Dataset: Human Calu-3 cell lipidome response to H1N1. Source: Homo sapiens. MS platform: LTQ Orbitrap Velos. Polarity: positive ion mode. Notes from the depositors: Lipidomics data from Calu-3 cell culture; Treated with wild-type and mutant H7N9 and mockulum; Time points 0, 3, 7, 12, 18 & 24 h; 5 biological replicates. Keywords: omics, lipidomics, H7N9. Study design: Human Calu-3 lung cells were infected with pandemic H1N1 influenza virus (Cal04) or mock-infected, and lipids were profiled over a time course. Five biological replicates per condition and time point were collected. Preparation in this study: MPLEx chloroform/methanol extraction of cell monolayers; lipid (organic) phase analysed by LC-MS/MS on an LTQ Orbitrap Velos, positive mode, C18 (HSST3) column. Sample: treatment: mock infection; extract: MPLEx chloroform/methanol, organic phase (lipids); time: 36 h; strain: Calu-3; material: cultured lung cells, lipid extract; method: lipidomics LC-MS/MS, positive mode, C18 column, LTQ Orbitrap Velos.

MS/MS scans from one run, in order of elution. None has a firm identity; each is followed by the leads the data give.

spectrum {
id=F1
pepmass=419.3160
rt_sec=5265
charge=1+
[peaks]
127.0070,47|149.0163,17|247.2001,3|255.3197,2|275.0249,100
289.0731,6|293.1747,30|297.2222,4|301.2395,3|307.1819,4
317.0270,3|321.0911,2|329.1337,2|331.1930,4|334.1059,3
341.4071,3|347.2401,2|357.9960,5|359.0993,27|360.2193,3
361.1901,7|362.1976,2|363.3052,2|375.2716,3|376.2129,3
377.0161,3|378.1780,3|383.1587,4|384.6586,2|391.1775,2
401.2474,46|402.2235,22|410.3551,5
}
Best ion formula, uncertain: C26H43O4+. This scan alone may not settle the call. Some main peaks are unassigned, so the spectrum may be mixed.

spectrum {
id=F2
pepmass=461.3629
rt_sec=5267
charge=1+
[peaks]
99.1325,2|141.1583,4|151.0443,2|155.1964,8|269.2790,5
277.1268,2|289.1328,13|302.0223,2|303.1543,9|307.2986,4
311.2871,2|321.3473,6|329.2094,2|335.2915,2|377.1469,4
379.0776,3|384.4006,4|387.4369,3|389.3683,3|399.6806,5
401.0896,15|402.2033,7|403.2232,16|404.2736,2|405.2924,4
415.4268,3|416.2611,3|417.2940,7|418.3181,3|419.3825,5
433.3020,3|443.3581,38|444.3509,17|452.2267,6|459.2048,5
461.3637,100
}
Best ion formula, uncertain: C29H49O4+.

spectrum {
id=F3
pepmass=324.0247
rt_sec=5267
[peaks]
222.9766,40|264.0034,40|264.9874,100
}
Likely inorganic or metal-containing ion. This scan alone may not settle the call.

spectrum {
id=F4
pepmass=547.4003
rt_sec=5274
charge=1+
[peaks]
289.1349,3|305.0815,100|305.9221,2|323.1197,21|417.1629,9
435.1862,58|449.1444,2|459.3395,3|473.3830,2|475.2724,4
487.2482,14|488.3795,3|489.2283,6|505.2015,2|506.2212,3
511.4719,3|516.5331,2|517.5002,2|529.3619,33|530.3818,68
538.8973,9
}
Composition C33H55O6+; not identified further. This scan alone may not settle the call. Some main peaks are unassigned, so the spectrum may be mixed.

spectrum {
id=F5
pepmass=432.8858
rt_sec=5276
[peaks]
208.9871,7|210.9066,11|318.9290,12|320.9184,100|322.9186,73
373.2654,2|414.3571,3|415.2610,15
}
Likely inorganic or metal-containing ion. This scan alone may not settle the call.

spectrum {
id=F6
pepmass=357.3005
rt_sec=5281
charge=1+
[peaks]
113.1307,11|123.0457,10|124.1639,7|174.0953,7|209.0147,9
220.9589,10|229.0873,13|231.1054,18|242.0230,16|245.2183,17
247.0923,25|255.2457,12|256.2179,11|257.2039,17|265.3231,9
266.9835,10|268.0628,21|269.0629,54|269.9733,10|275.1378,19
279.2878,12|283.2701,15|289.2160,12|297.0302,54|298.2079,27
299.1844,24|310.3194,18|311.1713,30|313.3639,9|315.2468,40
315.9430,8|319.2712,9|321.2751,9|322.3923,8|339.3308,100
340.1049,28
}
Best ion formula, uncertain: C21H41O4+. This scan alone may not settle the call.

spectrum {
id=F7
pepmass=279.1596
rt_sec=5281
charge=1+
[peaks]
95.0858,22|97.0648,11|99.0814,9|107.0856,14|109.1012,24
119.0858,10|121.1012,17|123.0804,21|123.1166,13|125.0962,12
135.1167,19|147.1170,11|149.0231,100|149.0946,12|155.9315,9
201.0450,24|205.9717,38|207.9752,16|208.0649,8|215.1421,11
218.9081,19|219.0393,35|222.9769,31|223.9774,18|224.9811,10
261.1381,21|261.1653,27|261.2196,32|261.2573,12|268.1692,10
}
Precursor loses C5H8O4 to 147.1170. Composition C16H23O4+; not identified further.

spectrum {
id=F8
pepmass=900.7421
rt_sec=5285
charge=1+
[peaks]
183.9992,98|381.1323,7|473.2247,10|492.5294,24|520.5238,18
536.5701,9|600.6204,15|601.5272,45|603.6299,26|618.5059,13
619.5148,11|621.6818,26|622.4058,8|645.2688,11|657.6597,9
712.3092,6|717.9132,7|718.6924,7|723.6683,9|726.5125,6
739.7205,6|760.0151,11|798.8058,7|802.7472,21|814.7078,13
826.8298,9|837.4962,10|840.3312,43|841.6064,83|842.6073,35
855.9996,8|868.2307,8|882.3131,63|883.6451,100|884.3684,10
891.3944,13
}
Best ion formula, uncertain: C52H103NO8P+. This scan alone may not settle the call.

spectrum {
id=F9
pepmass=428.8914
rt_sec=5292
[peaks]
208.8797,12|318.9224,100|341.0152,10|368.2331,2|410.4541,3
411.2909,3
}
Likely Tris(1,3-dichloro-2-propyl) phosphate, O=P(OC(CCl)CCl)(OC(CCl)CCl)OC(CCl)CCl (C9H15Cl6O4P, [M+H]+). Class: Organic phosphoric acids and derivatives. This scan alone may not settle the call.
Structure candidates for C9H15Cl6O4P [M+H]+, most likely first: Tris(1,3-dichloro-2-propyl) phosphate, O=P(OC(CCl)CCl)(OC(CCl)CCl)OC(CCl)CCl, p=0.75; not listed, p=0.25

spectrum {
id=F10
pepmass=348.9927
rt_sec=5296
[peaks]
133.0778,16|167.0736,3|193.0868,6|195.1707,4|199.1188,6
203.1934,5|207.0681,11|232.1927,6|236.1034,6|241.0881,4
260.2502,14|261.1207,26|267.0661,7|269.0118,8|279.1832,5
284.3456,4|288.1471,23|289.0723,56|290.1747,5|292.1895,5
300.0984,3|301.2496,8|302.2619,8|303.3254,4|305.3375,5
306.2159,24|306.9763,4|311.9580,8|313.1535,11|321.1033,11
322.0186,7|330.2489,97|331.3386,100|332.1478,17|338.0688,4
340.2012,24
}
Likely inorganic or metal-containing ion. This scan alone may not settle the call.

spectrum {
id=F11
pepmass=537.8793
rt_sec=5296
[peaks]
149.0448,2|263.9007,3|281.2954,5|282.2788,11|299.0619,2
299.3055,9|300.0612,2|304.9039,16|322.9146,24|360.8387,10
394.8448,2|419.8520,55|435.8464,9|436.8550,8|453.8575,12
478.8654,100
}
Likely inorganic or metal-containing ion.

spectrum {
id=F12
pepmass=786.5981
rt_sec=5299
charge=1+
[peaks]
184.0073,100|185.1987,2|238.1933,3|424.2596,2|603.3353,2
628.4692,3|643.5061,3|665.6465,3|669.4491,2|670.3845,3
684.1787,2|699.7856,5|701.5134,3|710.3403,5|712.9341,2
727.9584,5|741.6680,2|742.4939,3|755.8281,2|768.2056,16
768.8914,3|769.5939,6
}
Best ion formula, uncertain: C44H85NO8P+. This scan alone may not settle the call.

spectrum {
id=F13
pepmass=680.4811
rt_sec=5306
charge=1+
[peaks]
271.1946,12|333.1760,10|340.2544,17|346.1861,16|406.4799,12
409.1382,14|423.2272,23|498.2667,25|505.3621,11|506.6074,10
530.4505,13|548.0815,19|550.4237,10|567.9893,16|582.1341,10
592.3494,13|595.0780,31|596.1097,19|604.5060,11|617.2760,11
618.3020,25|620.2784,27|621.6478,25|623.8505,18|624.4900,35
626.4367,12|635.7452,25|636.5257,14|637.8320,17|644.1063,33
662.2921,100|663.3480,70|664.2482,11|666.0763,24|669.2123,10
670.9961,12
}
Best ion formula, uncertain: C42H67NO4P+. Another ion of the same compound would help confirm this.

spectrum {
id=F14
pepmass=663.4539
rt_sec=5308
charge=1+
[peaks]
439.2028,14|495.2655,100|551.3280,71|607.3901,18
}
Precursor loses C4H8 to 607.3901. Likely Tris(2,4-di-tert-butylphenyl)phosphate, CC(C)(C)c1ccc(OP(=O)(Oc2ccc(C(C)(C)C)cc2C(C)(C)C)Oc2ccc(C(C)(C)C)cc2C(C)(C)C)c(C(C)(C)C)c1 (C42H63O4P, [M+H]+). Class: Organic phosphoric acids and derivatives.
Structure candidates for C42H63O4P [M+H]+, most likely first: Tris(2,4-di-tert-butylphenyl)phosphate, CC(C)(C)c1ccc(OP(=O)(Oc2ccc(C(C)(C)C)cc2C(C)(C)C)Oc2ccc(C(C)(C)C)cc2C(C)(C)C)c(C(C)(C)C)c1, p=0.80; tris(3,5-ditert-butylphenyl) phosphate, CC(C)(C)c1cc(OP(=O)(Oc2cc(C(C)(C)C)cc(C(C)(C)C)c2)Oc2cc(C(C)(C)C)cc(C(C)(C)C)c2)cc(C(C)(C)C)c1, p=0.04; not listed, p=0.16

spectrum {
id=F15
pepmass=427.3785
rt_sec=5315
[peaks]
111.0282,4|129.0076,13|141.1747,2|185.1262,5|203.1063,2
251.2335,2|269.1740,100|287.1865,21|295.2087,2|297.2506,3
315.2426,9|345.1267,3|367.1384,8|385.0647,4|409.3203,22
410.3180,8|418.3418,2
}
Composition C26H51O4+; not identified further. This scan alone may not settle the call. Some main peaks are unassigned, so the spectrum may be mixed.

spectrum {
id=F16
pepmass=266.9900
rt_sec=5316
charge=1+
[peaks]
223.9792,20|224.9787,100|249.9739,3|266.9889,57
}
Likely inorganic or metal-containing ion.
